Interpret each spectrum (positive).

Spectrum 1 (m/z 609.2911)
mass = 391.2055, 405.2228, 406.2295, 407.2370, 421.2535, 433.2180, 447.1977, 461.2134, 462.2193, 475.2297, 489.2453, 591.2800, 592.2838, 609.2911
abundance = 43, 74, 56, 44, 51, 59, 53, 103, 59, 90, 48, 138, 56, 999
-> Neutral losses: H2O to 591.2800. It comes off at 18.6 min.

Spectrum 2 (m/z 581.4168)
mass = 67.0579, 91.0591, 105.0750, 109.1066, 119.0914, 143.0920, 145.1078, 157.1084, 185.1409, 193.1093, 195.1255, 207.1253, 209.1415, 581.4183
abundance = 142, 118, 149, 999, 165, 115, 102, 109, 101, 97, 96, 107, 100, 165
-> By mass alone: 157.1084 C6H13N4O+, 145.1078 C5H13N4O+. It comes off at 19.1 min.

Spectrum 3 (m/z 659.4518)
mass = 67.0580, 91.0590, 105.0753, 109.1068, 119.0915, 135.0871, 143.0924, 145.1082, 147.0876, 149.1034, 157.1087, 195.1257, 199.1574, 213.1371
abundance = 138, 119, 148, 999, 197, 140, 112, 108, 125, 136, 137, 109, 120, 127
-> By mass alone: 145.1082 C5H13N4O+, 143.0924 C5H11N4O+. It comes off at 19.1 min.

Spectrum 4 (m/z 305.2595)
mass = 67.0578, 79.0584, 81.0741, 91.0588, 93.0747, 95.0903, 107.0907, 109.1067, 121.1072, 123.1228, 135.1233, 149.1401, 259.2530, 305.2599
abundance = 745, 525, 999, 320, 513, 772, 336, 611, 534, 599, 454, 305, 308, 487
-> Neutral losses: CH2O2 to 259.2530. It comes off at 18.4 min.

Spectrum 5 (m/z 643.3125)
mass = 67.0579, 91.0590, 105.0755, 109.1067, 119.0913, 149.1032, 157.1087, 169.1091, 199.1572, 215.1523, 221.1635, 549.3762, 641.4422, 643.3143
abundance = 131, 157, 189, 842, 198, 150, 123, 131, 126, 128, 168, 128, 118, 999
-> Unassigned. It comes off at 19.0 min.

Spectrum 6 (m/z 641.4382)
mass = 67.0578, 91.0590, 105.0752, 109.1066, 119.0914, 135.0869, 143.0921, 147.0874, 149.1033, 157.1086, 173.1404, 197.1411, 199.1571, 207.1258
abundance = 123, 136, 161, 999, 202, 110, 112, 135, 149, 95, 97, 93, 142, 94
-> By mass alone: 157.1086 C6H13N4O+, 143.0921 C5H11N4O+. It comes off at 19.1 min.

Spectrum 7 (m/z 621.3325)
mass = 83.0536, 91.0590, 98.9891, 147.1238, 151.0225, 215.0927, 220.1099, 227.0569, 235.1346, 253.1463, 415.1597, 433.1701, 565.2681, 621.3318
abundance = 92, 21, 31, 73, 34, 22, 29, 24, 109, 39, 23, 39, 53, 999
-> Neutral losses: C4H8 to 565.2681. By mass alone: 147.1238 C5H15N4O+. It comes off at 18.9 min.

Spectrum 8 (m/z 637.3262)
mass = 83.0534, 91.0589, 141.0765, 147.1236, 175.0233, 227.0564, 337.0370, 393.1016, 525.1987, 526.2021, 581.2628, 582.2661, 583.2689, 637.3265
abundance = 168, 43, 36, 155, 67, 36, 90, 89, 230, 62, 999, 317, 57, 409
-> Neutral losses: C4H8 to 581.2628. By mass alone: 147.1236 C5H15N4O+. It comes off at 18.8 min.

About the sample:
Sample origin: Pseudo-nitzschia multistriata
MS platform: Bruker Daltonics maXis series
Preparation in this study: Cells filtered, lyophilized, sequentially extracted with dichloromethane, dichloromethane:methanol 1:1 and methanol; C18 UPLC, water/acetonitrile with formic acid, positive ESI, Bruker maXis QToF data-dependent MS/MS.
This injection: material: cell pellet endo-metabolites; medium: artificial sea water
Data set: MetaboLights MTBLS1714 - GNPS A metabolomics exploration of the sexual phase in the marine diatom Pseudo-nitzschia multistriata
Keywords: GNPS Metabolomics MetaboLights
